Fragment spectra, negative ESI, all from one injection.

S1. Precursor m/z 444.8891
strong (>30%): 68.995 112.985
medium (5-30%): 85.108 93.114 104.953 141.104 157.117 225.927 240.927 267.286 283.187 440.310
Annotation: Reads as inorganic or metal-containing ion. Estimated probability 0.80. The spectrum may be mixed. Observed at 13.4 min. CE 35.

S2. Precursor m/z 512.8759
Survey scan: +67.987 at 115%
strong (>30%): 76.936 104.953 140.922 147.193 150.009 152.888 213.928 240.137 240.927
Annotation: Reads as inorganic or metal-containing ion. Estimated probability 0.65. Observed at 13.4 min. CE 35.

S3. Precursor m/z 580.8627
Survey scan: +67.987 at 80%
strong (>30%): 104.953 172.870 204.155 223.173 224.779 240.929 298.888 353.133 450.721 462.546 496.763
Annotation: Reads as inorganic or metal-containing ion. Estimated probability 0.65. Observed at 13.7 min. CE 35.

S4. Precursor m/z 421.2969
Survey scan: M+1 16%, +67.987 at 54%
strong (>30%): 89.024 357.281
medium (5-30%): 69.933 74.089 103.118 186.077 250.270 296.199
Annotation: Candidate ion formulas, none certain: C25H41O5- (45% of fragment height). Top candidate: [M-H]- of C25H42O5. Assuming C25H41O5-: peaks explained: 357.281 C24H37O2-, 89.024 C3H5O3-. Precursor loses CH2O2 + H2O to 357.281. Observed at 13.8 min. CE 35.

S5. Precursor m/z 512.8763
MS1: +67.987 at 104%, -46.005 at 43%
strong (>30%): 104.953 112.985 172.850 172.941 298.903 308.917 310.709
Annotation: Reads as inorganic or metal-containing ion. Estimated probability 0.65. Observed at 13.8 min. CE 35.

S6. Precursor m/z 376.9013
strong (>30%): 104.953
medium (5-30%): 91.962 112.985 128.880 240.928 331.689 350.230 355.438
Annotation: Reads as inorganic or metal-containing ion. Estimated probability 0.80. The spectrum may be mixed. Observed at 13.9 min. CE 35.

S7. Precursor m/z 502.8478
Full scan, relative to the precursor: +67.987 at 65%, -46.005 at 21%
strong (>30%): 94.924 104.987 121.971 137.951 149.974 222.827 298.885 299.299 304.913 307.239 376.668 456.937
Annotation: Reads as inorganic or metal-containing ion. Estimated probability 0.65. Observed at 14.1 min. CE 35.

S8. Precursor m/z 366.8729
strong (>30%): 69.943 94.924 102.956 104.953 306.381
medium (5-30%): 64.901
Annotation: Reads as inorganic or metal-containing ion. Estimated probability 0.80. The spectrum may be mixed. Observed at 14.1 min. CE 35.

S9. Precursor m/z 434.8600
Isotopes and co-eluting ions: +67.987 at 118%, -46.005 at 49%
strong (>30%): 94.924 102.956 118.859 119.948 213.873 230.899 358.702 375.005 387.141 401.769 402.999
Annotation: Reads as inorganic or metal-containing ion. Estimated probability 0.65. Observed at 14.2 min. CE 35.

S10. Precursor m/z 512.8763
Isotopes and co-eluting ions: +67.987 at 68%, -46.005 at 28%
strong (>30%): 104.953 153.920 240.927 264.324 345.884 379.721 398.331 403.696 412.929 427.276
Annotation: Reads as inorganic or metal-containing ion. Estimated probability 0.65. Observed at 14.3 min. CE 35.

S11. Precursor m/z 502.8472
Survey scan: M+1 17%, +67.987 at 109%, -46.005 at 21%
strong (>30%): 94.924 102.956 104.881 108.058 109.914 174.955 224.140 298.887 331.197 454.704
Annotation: Reads as inorganic or metal-containing ion. Estimated probability 0.65. Observed at 14.4 min. CE 35.

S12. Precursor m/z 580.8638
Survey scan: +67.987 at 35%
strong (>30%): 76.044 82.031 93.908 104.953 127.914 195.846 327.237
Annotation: Reads as inorganic or metal-containing ion. Estimated probability 0.65. Observed at 14.7 min. CE 35.

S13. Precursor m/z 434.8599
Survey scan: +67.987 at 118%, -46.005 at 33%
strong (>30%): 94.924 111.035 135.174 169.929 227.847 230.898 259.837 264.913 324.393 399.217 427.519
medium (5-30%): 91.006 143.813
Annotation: Reads as inorganic or metal-containing ion. Estimated probability 0.65. Observed at 14.8 min. CE 35.

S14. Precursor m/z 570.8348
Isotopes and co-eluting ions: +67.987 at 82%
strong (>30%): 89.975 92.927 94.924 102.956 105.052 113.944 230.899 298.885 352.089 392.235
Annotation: Reads as inorganic or metal-containing ion. Estimated probability 0.65. Observed at 14.9 min. CE 35.

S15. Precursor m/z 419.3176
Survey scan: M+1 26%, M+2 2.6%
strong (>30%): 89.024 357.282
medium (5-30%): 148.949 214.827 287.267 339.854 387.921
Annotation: Candidate ion formulas, none certain: C26H43O4- (41% of fragment height). Observed at 15.0 min. CE 35.

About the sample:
Source: Homo sapiens
MS platform: Obitrap ID-X Tribrid
Time: 2-10 days (fresh, pre-placement)
Clinical group: deceased body donor
Decomposition stage: Fresh
Method: HILIC, negative ESI, metabolomics
Material: tibial bone
Title: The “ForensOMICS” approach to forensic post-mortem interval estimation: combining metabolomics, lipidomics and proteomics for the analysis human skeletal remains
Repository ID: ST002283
